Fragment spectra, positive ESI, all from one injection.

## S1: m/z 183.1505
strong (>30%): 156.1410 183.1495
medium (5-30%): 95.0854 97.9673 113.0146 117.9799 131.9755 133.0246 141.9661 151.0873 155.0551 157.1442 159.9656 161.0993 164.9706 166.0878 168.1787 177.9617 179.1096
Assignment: Likely formula C10H18N2O ([M+H]+, ion C10H19N2O+). A better scan would help confirm this. (p = 0.82). Retention time: 180 s.
Peaks:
  m/z 95.0854 C7H11+ (loss of C3H8N2O)
  m/z 156.1410 C9H18NO+ (loss of HCN)
  m/z 183.1495 precursor

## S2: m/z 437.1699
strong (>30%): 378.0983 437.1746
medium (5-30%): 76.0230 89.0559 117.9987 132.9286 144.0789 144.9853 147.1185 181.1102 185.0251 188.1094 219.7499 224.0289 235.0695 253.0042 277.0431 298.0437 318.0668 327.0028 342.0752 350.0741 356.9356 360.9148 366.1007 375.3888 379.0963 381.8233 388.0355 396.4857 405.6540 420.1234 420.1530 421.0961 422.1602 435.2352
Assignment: Tentative composition C24H25N2O6+. A better scan would help confirm this. Retention time: 191 s.

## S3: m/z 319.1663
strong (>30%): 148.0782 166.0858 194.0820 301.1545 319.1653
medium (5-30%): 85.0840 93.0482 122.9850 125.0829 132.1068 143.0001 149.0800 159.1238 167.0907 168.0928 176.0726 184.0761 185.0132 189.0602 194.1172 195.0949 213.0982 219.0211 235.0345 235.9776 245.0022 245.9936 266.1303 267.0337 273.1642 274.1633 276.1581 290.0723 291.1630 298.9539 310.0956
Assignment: Likely formula C17H22N2O4 ([M+H]+, ion C17H23N2O4+). A better scan would help confirm this. (p = 0.83). Retention time: 193 s.
Peaks:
  m/z 148.0782 C9H10NO+
  m/z 166.0858 C9H12NO2+
  m/z 176.0726 C10H10NO2+
  m/z 184.0761 C12H10NO+
  m/z 194.0820 C10H12NO3+
  m/z 194.1172 C11H16NO2+
  m/z 273.1642 C16H21N2O2+ (loss of CH2O2)
  m/z 276.1581 C16H22NO3+ (loss of HNCO)
  m/z 301.1545 C17H21N2O3+ (loss of H2O)
  m/z 319.1653 precursor

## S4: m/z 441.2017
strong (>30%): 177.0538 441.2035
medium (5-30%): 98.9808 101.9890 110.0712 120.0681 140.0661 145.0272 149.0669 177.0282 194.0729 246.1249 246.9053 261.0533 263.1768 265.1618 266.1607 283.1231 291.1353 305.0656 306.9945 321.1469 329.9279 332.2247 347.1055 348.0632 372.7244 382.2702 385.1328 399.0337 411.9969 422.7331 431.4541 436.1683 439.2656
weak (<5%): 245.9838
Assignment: [M+H]+ of C24H28N2O6; probably Diferuloyl putrescine, COc1cc(C=CC(=O)NCCCCNC(=O)C=Cc2ccc(O)c(OC)c2)ccc1O or a near isomer. Class: Cinnamic acids and derivatives. (p = 0.74). Retention time: 208 s.
Structure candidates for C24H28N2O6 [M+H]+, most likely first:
  45% Diferuloyl putrescine, COc1cc(C=CC(=O)NCCCCNC(=O)C=Cc2ccc(O)c(OC)c2)ccc1O
  10% COc1ccc(C=CC(=O)NCCCCNC(=O)C=Cc2ccc(OC)c(O)c2)cc1O
  3% COc1cc(C=CC(=O)NCCCCNC(=O)C=Cc2cccc(O)c2OC)ccc1O
  42% something else
Peaks:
  m/z 177.0538 C10H9O3+
  m/z 261.0533 C12H9N2O5+
  m/z 263.1768 C15H23N2O2+
  m/z 265.1618 C19H21O+
  m/z 291.1353 C15H19N2O4+
  m/z 441.2035 precursor

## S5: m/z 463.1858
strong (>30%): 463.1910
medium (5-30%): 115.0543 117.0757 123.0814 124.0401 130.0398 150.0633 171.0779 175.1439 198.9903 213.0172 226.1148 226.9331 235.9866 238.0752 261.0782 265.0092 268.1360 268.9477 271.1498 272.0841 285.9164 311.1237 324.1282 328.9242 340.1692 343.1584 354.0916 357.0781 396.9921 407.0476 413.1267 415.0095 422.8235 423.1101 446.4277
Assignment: [M+Na]+ of C24H28N2O6; best candidate, uncertain: Diferuloyl putrescine, COc1cc(C=CC(=O)NCCCCNC(=O)C=Cc2ccc(O)c(OC)c2)ccc1O. Class: Cinnamic acids and derivatives. A better scan would help confirm this. (p = 0.66). Retention time: 209 s.
Structure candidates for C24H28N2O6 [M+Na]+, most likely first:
  66% Diferuloyl putrescine, COc1cc(C=CC(=O)NCCCCNC(=O)C=Cc2ccc(O)c(OC)c2)ccc1O
  6% COc1ccc(C=CC(=O)NCCCCNC(=O)C=Cc2ccc(OC)c(O)c2)cc1O
  28% something else
Peaks:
  m/z 123.0814 C8H11O+
  m/z 124.0401 C6H6NO2+
  m/z 175.1439 C8H19N2O2+
  m/z 261.0782 C14H13O5+
  m/z 268.1360 C17H18NO2+
  m/z 340.1692 C22H23NNaO+
  m/z 463.1910 precursor

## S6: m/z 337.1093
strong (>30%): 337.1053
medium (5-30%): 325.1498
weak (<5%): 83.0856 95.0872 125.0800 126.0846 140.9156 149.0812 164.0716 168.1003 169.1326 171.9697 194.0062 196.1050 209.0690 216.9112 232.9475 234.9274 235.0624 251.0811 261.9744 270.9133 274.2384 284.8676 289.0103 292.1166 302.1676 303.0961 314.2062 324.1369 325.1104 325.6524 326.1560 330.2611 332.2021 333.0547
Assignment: Small ions: 95.0872 C7H11+, 83.0856 C6H11+. Retention time: 214 s.

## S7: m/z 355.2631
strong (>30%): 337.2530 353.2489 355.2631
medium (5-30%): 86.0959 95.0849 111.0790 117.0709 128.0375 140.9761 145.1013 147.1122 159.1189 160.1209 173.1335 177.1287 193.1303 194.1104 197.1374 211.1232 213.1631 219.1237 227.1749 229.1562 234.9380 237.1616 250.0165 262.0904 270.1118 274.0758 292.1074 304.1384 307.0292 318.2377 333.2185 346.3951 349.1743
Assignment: Tentative formulas, best first: C19H35N2O4+, score 0.48. Precursor loses H2O to 337.2530. Small ions: 147.1122 C6H15N2O2+, 86.0959 C5H12N+. Commonly read as 86.0959 (leucine or isoleucine immonium), though other structures fit. Retention time: 219 s.

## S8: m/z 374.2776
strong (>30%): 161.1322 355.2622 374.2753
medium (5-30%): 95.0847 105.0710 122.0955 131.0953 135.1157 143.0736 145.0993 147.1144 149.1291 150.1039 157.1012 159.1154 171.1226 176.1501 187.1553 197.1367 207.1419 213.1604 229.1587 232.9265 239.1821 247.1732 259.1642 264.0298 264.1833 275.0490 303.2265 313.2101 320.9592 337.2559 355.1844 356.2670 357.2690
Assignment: Tentative formulas, best first: C22H36N3O2+, score 0.10. Retention time: 220 s.

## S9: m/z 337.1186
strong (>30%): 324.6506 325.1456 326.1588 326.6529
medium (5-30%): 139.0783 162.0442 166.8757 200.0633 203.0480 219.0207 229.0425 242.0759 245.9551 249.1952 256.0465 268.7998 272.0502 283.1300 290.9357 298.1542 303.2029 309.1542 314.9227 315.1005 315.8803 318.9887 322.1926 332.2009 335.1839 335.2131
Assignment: Tentative composition C17H18N2NaO4+. Another ion of the same compound would help confirm this. Retention time: 222 s.

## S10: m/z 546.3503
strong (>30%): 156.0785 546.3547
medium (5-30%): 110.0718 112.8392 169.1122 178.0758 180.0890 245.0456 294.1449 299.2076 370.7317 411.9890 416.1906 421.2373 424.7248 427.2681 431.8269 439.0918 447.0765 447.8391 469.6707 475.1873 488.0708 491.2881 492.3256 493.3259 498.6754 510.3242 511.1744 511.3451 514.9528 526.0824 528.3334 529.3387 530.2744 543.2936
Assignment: Tentative composition C30H48N3O6+. A better scan would help confirm this. Retention time: 224 s.

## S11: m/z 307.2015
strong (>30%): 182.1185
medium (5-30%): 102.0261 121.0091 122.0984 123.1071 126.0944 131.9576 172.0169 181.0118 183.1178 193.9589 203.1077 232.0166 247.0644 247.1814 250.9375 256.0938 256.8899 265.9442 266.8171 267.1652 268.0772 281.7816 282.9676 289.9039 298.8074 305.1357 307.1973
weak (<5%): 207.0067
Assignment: Tentative composition C17H27N2O3+. A better scan would help confirm this. (p = 0.73). Retention time: 225 s.
Peaks:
  m/z 122.0984 C8H12N+
  m/z 182.1185 C10H16NO2+
  m/z 183.1178 C14H15+
  m/z 203.1077 C13H15O2+
  m/z 247.1814 C15H23N2O+ (loss of C2H4O2)

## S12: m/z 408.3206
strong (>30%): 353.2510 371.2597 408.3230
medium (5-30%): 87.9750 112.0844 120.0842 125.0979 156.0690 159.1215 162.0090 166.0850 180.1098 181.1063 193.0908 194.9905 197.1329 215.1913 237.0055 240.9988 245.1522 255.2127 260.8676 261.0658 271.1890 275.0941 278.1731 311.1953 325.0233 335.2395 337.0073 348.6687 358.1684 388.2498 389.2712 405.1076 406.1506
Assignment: Tentative composition C23H42N3O3+. A better scan would help confirm this. Much of the strong signal is not assigned to this ion. Retention time: 231 s.

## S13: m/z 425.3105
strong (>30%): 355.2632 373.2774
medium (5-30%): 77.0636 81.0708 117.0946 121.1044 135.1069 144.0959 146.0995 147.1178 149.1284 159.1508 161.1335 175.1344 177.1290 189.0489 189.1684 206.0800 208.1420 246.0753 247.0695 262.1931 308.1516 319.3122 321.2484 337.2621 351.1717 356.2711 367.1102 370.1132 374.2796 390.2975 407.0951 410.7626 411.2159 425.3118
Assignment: Tentative composition C21H45O8+. A better scan would help confirm this. Much of the strong signal is not assigned to this ion. Retention time: 235 s.

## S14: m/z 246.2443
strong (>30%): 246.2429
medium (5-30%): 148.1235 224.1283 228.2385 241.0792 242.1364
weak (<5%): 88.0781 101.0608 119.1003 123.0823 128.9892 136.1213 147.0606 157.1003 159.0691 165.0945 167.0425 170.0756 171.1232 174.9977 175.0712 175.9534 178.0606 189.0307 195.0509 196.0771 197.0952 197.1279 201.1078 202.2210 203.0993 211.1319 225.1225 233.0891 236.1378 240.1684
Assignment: Tentative composition C14H32NO2+. A better scan would help confirm this. Retention time: 235 s.

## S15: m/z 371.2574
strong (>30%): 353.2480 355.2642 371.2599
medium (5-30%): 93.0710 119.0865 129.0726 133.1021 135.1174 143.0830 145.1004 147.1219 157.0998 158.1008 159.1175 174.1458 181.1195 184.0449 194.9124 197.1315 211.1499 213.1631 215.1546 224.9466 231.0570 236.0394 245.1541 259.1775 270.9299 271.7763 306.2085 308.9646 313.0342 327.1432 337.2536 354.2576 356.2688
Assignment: Tentative composition C24H35O3+. Retention time: 240 s.

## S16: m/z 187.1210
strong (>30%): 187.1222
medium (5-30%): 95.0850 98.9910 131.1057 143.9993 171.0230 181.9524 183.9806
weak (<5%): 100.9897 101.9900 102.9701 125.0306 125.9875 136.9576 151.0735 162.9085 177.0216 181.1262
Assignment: Ion formula C10H16N2Na+; adduct and structure open. Another ion of the same compound would help confirm this. Retention time: 245 s.

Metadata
Sample origin: Homo sapiens
Acquired on: impact
Material: feces
Extract: ethanol-water (9:1)
Time: day 12
Clinical group: healthy
Method: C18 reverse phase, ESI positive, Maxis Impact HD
Dataset: Malawi Legume Study
Keywords: Stool, metabolomics
Accession: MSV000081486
